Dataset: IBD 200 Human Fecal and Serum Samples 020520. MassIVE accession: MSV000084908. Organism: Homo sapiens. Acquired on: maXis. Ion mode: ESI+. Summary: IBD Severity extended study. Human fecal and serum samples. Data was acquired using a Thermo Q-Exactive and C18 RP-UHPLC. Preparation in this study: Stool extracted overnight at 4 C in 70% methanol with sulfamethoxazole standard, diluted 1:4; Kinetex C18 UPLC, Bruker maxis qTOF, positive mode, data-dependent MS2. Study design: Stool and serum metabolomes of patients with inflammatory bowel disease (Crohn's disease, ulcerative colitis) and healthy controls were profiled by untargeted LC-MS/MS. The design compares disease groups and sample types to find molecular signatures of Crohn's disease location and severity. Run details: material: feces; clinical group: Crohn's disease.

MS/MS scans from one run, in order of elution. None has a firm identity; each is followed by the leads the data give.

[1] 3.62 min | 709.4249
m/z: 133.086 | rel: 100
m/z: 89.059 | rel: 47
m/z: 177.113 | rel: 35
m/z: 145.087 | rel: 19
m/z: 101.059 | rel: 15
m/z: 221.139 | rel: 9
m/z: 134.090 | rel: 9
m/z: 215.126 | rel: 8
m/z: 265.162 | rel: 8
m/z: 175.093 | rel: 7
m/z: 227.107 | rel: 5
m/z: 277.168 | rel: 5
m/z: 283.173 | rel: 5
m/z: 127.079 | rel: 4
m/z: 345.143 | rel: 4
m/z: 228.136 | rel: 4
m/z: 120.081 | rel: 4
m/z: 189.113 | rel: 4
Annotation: C31H65O17+; most likely C31H64O17 as [M+H]+. No structure assigned. Estimated probability 0.78.
Peaks: 227.107 C15H15O2+; 221.139 C10H21O5+; 189.113 C9H17O4+; 177.113 C8H17O4+; 145.087 C7H13O3+; 133.086 C6H13O3+; 89.059 C4H9O2+

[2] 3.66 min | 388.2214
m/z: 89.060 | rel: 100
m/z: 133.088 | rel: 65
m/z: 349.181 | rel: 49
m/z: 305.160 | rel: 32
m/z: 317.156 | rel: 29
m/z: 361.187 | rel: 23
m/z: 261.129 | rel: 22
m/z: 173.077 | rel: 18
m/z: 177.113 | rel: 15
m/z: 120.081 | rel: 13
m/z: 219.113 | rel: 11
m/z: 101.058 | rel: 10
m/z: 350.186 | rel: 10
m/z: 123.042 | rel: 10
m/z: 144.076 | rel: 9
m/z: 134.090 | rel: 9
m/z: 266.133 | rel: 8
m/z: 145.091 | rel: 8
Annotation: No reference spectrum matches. No formula scored well. Low-mass fragments fit 144.076 C5H10N3O2+, 120.081 C8H10N+, 89.060 C4H9O2+. Commonly read as 89.060 (polyethylene glycol unit), though other structures fit.

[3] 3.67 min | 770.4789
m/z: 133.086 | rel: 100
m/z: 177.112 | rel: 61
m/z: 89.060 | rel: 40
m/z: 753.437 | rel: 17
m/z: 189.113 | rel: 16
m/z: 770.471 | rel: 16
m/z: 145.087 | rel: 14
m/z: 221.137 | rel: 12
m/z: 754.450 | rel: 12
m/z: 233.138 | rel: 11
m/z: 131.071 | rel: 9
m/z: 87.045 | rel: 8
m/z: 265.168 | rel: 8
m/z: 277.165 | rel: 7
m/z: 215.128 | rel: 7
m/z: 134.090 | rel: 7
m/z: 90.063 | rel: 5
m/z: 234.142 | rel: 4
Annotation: Best ion formula, uncertain: C33H72NO18+. Estimated probability 0.65.
Peaks: 770.471 C33H72NO18+ (precursor); 754.450 C32H68NO18+ loss of CH4; 277.165 C13H25O6+; 233.138 C11H21O5+; 215.128 C11H19O4+; 189.113 C9H17O4+; 177.112 C8H17O4+; 145.087 C7H13O3+; 133.086 C6H13O3+; 131.071 C6H11O3+; 89.060 C4H9O2+; 87.045 C4H7O2+

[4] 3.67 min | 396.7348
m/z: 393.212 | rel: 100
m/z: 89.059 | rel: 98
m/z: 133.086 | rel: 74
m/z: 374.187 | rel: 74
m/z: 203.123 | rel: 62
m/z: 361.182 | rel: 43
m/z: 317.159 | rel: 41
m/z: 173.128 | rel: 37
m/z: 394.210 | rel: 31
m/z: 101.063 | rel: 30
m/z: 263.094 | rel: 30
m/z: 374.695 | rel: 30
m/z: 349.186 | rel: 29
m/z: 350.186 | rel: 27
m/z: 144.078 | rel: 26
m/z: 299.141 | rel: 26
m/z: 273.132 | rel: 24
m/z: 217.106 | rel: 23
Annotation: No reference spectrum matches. No formula scored well. Low-mass fragments fit 89.059 C4H9O2+. Commonly read as 89.059 (polyethylene glycol unit), though other structures fit.

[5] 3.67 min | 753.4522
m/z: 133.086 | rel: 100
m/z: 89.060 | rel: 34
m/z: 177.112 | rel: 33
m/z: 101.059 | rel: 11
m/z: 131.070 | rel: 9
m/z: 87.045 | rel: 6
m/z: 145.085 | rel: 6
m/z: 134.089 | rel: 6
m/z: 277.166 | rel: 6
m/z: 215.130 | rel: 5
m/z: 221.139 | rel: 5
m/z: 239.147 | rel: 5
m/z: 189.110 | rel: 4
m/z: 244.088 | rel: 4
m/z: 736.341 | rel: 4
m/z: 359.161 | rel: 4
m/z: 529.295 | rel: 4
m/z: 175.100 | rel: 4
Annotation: Best ion formula, uncertain: C33H69O18+. Estimated probability 0.58.
Peaks: 277.166 C13H25O6+; 221.139 C10H21O5+; 177.112 C8H17O4+; 145.085 C7H13O3+; 133.086 C6H13O3+; 131.070 C6H11O3+; 101.059 C5H9O2+; 89.060 C4H9O2+; 87.045 C4H7O2+

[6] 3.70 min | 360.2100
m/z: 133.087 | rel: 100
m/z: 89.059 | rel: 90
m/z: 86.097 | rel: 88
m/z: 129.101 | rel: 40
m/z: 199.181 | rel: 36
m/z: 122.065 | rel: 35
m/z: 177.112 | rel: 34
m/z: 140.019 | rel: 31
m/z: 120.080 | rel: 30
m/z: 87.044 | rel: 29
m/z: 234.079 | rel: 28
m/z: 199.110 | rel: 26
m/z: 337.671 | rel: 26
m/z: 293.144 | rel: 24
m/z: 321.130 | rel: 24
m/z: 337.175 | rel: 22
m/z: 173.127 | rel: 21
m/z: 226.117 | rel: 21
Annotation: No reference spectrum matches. No formula scored well. Low-mass fragments fit 89.059 C4H9O2+, 87.044 C4H7O2+, 86.097 C5H12N+. Commonly read as 89.059 (polyethylene glycol unit), 86.097 (leucine or isoleucine immonium), though other structures fit.

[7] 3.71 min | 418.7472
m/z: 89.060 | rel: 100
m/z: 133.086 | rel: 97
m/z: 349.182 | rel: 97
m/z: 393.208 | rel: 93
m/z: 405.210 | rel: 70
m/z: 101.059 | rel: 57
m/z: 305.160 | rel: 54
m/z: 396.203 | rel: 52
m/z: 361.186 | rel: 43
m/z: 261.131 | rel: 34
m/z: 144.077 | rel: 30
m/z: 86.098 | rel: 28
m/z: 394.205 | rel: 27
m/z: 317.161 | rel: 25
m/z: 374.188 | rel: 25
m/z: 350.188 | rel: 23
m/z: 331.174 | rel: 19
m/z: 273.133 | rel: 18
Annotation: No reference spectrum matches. No formula scored well. Low-mass fragments fit 89.060 C4H9O2+. Commonly read as 89.060 (polyethylene glycol unit), though other structures fit.

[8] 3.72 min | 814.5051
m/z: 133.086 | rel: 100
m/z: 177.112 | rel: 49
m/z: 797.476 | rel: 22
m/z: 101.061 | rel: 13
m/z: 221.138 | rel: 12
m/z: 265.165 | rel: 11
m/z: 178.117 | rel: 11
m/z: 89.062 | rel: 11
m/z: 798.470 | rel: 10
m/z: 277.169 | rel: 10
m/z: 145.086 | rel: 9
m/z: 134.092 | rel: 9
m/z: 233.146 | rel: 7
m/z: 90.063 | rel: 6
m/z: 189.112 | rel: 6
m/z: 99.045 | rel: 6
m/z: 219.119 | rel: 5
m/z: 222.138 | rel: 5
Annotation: Best ion formula, uncertain: C35H76NO19+. Estimated probability 0.65.
Peaks: 798.470 C34H72NO19+ loss of CH4; 797.476 C35H73O19+ loss of NH3; 265.165 C12H25O6+; 221.138 C10H21O5+; 189.112 C9H17O4+; 177.112 C8H17O4+; 145.086 C7H13O3+; 133.086 C6H13O3+; 101.061 C5H9O2+; 99.045 C5H7O2+
